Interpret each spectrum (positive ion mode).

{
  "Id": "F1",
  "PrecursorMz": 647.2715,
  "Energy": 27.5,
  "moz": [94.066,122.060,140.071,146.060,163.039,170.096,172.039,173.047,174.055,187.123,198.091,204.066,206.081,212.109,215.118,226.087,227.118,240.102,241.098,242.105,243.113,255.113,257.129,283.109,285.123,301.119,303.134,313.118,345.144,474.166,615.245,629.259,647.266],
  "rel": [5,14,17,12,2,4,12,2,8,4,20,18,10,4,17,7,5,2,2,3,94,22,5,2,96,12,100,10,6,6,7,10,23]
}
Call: By mass alone: 140.071 C7H10NO2+, 122.060 C7H8NO+. Ranked ion formulas (unconfirmed): C34H39N4O9+, score 0.34. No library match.

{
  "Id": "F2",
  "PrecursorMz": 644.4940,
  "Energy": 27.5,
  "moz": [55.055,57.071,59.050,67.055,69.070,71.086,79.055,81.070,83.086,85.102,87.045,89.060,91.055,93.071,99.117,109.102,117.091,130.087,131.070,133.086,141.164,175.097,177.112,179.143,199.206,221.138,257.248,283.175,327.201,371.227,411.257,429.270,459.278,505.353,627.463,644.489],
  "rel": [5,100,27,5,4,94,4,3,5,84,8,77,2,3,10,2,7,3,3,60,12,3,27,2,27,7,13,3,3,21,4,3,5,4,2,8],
  "label": ["C4H7+","C4H9+","C3H7O+","C5H7+","C5H9+","C5H11+","","","C6H11+","C6H13+","C4H7O2+","C4H9O2+","","","C7H15+","","C6H13O2+","","","C6H13O3+","C10H21+","","C8H17O4+","","C13H27O+","C10H21O5+","C16H33O2+","","","C16H35O9+","","","","","","precursor"]
}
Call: [M+NH4]+ of C32H66O11; a weak lead is CCCCCCCCCCCCOCCOCCOCCOCCOCCOCCOCCOCCOCCOCCO or something close to it. Likely class: Organooxygen compounds. Confidence 0.51.
Possible structures for C32H66O11 [M+NH4]+ (probability): CCCCCCCCCCCCOCCOCCOCCOCCOCCOCCOCCOCCOCCOCCO (51%); something else (49%)

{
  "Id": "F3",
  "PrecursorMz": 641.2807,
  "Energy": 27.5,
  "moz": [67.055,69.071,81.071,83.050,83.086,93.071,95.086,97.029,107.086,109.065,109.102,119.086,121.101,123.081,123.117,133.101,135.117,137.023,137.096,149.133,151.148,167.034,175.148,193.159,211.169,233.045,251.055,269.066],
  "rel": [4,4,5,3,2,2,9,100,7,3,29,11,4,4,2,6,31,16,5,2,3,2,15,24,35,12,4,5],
  "label": ["C5H7+","","C6H9+","","","","C7H11+","C5H5O2+","C8H11+","","C8H13+","C9H11+","","","","C10H13+","C10H15+","C7H5O3+","C9H13O+","","","","C13H19+","C13H21O+","C13H23O2+","C12H9O5+","C12H11O6+","C12H13O7+"]
}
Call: Tentative composition C31H45O14+. Confidence 0.62.

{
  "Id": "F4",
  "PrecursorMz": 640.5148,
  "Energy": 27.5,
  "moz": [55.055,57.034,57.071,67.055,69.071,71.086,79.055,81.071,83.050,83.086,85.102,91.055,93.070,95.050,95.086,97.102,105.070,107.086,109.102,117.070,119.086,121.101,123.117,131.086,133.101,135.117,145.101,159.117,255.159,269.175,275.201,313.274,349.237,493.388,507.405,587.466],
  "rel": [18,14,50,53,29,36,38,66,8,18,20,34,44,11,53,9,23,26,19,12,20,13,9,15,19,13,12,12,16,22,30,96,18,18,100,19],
  "label": ["C4H7+","C3H5O+","C4H9+","C5H7+","C5H9+","C5H11+","C6H7+","C6H9+","C5H7O+","C6H11+","C6H13+","C7H7+","C7H9+","C6H7O+","C7H11+","C7H13+","C8H9+","C8H11+","C8H13+","C9H9+","C9H11+","C9H13+","C9H15+","C10H11+","C10H13+","C10H15+","C11H13+","C12H15+","C14H23O4+","C15H25O4+","C18H27O2+","C19H37O3+","C21H33O4+","C30H53O5+","C31H55O5+","C37H63O5+ loss of 2 H2O + NH3"]
}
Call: C37H70NO7+; most likely C37H66O7 as [M+NH4]+. No structure assigned. Confidence 0.75.

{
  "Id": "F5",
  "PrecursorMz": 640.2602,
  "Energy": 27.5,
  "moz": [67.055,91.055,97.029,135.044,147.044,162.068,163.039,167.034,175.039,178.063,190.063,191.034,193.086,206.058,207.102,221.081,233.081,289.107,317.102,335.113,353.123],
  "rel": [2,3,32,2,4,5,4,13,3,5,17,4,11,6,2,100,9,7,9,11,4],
  "label": ["","","C5H5O2+","","","","C9H7O3+","C8H7O4+","","","C11H10O3+•","C10H7O4+","C11H13O3+","","","C12H13O4+","C13H13O4+","C16H17O5+","C17H17O6+","C17H19O7+",""]
}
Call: Tentative composition C30H42NO14+. Confidence 0.51.

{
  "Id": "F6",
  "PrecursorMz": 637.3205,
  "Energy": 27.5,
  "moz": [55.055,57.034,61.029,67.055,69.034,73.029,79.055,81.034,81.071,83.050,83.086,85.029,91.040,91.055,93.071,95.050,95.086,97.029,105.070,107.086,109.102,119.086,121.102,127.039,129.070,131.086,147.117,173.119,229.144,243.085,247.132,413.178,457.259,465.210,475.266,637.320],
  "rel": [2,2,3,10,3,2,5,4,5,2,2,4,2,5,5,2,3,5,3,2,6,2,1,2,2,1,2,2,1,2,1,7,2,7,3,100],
  "label": ["C4H7+","C3H5O+","C2H5O2+","C5H7+","C4H5O+","C3H5O2+","C6H7+","C5H5O+","C6H9+","C5H7O+","C6H11+","C4H5O2+","C3H7O3+","C7H7+","C7H9+","C6H7O+","C7H11+","C5H5O2+","C8H9+","C8H11+","C8H13+","C9H11+","C9H13+","C6H7O3+","C10H9+","C10H11+","C11H15+","C9H17O3+","C12H21O4+","C9H16NaO6+","C13H20NaO3+","C18H30NaO9+","","C22H34NaO9+","C25H40NaO7+","precursor"]
}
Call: C31H50NaO12+; most likely C31H50O12 as [M+Na]+. No structure assigned. Confidence 0.79.

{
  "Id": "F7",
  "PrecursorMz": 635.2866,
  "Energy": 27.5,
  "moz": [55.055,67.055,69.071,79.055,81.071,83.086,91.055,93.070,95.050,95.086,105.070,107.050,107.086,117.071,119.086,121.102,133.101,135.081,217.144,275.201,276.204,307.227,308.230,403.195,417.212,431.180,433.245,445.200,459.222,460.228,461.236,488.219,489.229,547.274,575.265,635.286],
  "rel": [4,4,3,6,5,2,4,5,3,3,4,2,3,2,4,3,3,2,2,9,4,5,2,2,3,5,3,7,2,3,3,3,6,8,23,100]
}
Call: Mass differences fit C2H4O2 to 575.265, C6H10O4 to 489.229. By mass alone: 135.081 C9H11O+, 133.101 C10H13+, 121.102 C9H13+, 119.086 C9H11+, 117.071 C9H9+, 107.086 C8H11+, 107.050 C7H7O+, 105.070 C8H9+, 95.086 C7H11+, 95.050 C6H7O+, 93.070 C7H9+, 91.055 C7H7+, 81.071 C6H9+. No confident formula. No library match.

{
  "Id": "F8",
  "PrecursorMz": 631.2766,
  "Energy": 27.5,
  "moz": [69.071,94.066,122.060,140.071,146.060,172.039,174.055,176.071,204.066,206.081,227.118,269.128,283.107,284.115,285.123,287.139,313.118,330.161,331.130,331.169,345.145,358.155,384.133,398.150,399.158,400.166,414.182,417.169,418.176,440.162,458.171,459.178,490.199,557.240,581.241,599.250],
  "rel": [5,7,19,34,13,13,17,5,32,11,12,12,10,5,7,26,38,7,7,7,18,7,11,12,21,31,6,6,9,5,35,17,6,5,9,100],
  "label": ["C5H9+","C6H8N+","C7H8NO+","C7H10NO2+","C9H8NO+","C10H6NO2+","C10H8NO2+","C10H10NO2+","C11H10NO3+","C11H12NO3+","C14H15N2O+","C16H17N2O2+","C16H15N2O3+","","C16H17N2O3+","C16H19N2O3+","C17H17N2O4+","C21H20N3O+","C17H19N2O5+","","C18H21N2O5+","C22H20N3O2+","C20H20N2O6+•","C24H20N3O3+","C24H21N3O3+•","C24H22N3O3+","C25H24N3O3+","","C24H24N3O4+","C26H22N3O4+","C26H24N3O5+","C23H27N2O8+","C27H28N3O6+","C31H33N4O6+ loss of C3H6O2","C33H33N4O6+ loss of CH6O2","C33H35N4O7+ loss of CH4O"]
}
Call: [M+H]+ of C34H38N4O8; a weak lead is C=CC1=C(C)C(=Cc2[nH]c(C3c4[nH]c(CC5NC(=O)C(C)=C5CCO)c(C)c4C(=O)C3C(=O)OC)c(CCC(=O)O)c2C)NC1=O or something close to it. Confidence 0.51.
Possible structures for C34H38N4O8 [M+H]+ (probability): C=CC1=C(C)C(=Cc2[nH]c(C3c4[nH]c(CC5NC(=O)C(C)=C5CCO)c(C)c4C(=O)C3C(=O)OC)c(CCC(=O)O)c2C)NC1=O (38%); C=CC1=C(C)C(c2[nH]c(C3c4[nH]c(Cc5[nH]c(C=O)c(C)c5CCO)c(C)c4C(=O)C3C(=O)OC)c(CCC(=O)O)c2C)NC1=O (6%); something else (56%)

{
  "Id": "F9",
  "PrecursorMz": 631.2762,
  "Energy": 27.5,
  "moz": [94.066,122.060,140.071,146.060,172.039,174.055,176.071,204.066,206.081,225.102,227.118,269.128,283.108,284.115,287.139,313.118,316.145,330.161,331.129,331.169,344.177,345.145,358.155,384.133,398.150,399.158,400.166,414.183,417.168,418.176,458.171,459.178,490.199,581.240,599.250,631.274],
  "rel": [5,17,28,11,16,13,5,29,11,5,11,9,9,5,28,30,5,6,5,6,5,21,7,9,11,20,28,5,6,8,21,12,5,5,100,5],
  "label": ["C6H8N+","C7H8NO+","C7H10NO2+","C9H8NO+","C10H6NO2+","C10H8NO2+","C10H10NO2+","C11H10NO3+","C11H12NO3+","C14H13N2O+","C14H15N2O+","C16H17N2O2+","C16H15N2O3+","","C16H19N2O3+","C17H17N2O4+","C20H18N3O+","C21H20N3O+","C17H19N2O5+","C23H23O2+","C22H22N3O+","C18H21N2O5+","C22H20N3O2+","","C24H20N3O3+","C24H21N3O3+•","C24H22N3O3+","C25H24N3O3+","","C24H24N3O4+","C26H24N3O5+","C23H27N2O8+","C27H28N3O6+","C33H33N4O6+ loss of CH6O2","C33H35N4O7+ loss of CH4O","precursor"]
}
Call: [M+H]+ of C34H38N4O8; a weak lead is C=CC1=C(C)C(=Cc2[nH]c(C3c4[nH]c(CC5NC(=O)C(C)=C5CCO)c(C)c4C(=O)C3C(=O)OC)c(CCC(=O)O)c2C)NC1=O or something close to it. Likely class: Tetrapyrroles and derivatives. Confidence 0.51.
Possible structures for C34H38N4O8 [M+H]+ (probability): C=CC1=C(C)C(=Cc2[nH]c(C3c4[nH]c(CC5NC(=O)C(C)=C5CCO)c(C)c4C(=O)C3C(=O)OC)c(CCC(=O)O)c2C)NC1=O (38%); C=CC1=C(C)C(c2[nH]c(C3c4[nH]c(Cc5[nH]c(C=O)c(C)c5CCO)c(C)c4C(=O)C3C(=O)OC)c(CCC(=O)O)c2C)NC1=O (6%); something else (56%)

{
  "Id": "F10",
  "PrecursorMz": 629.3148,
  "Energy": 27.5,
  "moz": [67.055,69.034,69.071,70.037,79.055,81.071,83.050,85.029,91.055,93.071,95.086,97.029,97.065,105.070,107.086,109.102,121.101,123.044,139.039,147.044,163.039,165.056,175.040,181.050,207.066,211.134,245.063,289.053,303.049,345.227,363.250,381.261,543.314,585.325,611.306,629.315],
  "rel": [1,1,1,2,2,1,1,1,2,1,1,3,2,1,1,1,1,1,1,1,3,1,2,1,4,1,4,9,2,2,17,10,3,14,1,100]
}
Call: Mass differences fit CO2 to 585.325, C3H2O3 to 543.314. By mass alone: 139.039 C7H7O3+, 123.044 C7H7O2+, 121.101 C9H13+, 109.102 C8H13+, 107.086 C8H11+, 105.070 C8H9+, 97.065 C6H9O+, 97.029 C5H5O2+, 95.086 C7H11+, 93.071 C7H9+, 91.055 C7H7+, 83.050 C5H7O+. No confident formula. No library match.

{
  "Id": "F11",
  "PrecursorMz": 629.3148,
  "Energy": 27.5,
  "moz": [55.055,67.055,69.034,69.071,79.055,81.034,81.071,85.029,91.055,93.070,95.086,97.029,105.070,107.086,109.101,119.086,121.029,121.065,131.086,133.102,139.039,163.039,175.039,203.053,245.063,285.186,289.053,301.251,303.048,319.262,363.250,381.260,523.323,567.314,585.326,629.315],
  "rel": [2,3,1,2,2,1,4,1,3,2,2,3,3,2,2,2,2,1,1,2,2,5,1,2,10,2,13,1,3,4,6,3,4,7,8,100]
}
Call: Mass differences fit CO2 to 585.326. By mass alone: 139.039 C7H7O3+, 133.102 C10H13+, 131.086 C10H11+, 121.065 C8H9O+, 119.086 C9H11+, 109.101 C8H13+, 107.086 C8H11+, 105.070 C8H9+, 97.029 C5H5O2+, 95.086 C7H11+, 93.070 C7H9+, 91.055 C7H7+, 85.029 C4H5O2+, 81.071 C6H9+, 81.034 C5H5O+. No confident formula. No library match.

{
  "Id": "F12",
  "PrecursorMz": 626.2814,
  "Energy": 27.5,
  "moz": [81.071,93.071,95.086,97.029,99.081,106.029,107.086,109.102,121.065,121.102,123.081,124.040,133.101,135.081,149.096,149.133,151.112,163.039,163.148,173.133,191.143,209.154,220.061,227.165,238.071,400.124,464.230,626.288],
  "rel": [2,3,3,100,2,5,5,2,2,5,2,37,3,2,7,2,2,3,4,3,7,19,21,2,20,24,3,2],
  "label": ["","","","C5H5O2+","","C6H4NO+","C8H11+","","","C9H13+","","C6H6NO2+","","","C10H13O+","","","","","","C13H19O+","C13H21O2+","C11H10NO4+","","C11H12NO5+","C17H22NO10+","","precursor"]
}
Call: Tentative composition C30H44NO13+. Confidence 0.63.

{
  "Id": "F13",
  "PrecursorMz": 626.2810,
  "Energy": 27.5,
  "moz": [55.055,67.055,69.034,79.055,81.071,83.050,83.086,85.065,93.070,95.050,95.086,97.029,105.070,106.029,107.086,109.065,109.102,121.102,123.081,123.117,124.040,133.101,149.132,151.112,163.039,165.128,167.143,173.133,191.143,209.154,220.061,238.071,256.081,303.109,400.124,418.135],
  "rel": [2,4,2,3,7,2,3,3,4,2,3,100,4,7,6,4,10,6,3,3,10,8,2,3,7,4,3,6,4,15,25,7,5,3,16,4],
  "label": ["","","","","C6H9+","","","","","","","C5H5O2+","","C6H4NO+","C8H11+","C7H9O+","C8H13+","C9H13+","","","C6H6NO2+","C10H13+","","","C9H7O3+","","","C13H17+","C13H19O+","C13H21O2+","C11H10NO4+","C11H12NO5+","C11H14NO6+","","C17H22NO10+",""]
}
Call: Tentative composition C30H44NO13+. Confidence 0.63.

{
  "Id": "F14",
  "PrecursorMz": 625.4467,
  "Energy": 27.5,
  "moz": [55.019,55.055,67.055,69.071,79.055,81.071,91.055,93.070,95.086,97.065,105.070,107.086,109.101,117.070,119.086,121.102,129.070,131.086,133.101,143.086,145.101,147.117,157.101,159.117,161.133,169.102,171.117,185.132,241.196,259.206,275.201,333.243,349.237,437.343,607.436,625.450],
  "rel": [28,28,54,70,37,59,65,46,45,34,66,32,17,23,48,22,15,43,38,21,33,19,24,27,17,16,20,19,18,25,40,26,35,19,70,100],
  "label": ["C3H3O+","C4H7+","C5H7+","C5H9+","C6H7+","C6H9+","C7H7+","C7H9+","C7H11+","C6H9O+","C8H9+","C8H11+","C8H13+","C9H9+","C9H11+","C9H13+","C10H9+","C10H11+","C10H13+","C11H11+","C11H13+","C11H15+","C12H13+","C12H15+","C12H17+","C13H13+","C13H15+","C14H17+","C18H25+","C18H27O+","C18H27O2+","C21H33O3+","C21H33O4+","C30H45O2+","C39H59O5+ loss of H2O","precursor"]
}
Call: Tentative composition C39H61O6+. Confidence 0.81.

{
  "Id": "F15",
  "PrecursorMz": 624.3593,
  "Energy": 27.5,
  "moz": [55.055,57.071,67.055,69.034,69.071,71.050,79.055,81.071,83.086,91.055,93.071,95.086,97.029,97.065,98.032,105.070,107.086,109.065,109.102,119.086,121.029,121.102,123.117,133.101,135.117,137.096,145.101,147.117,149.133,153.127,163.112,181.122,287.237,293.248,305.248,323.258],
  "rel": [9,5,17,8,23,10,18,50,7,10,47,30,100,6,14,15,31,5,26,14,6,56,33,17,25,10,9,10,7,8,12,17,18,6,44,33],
  "label": ["C4H7+","C4H9+","C5H7+","C4H5O+","C5H9+","C4H7O+","C6H7+","C6H9+","C6H11+","C7H7+","C7H9+","C7H11+","C5H5O2+","C6H9O+","","C8H9+","C8H11+","C7H9O+","C8H13+","C9H11+","C7H5O2+","C9H13+","C9H15+","C10H13+","C10H15+","C9H13O+","C11H13+","C11H15+","C11H17+","C10H17O+","C11H15O+","C11H17O2+","C20H31O+","C19H33O2+","C20H33O2+","C20H35O3+"]
}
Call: Tentative composition C29H54NO13+. Confidence 0.70.

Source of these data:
Source given for the study: Coffea arabica
Mass spectrometer: Q Exactive
Project: Reference metabolome of Coffea arabica, several tissues, redundant spectra removed
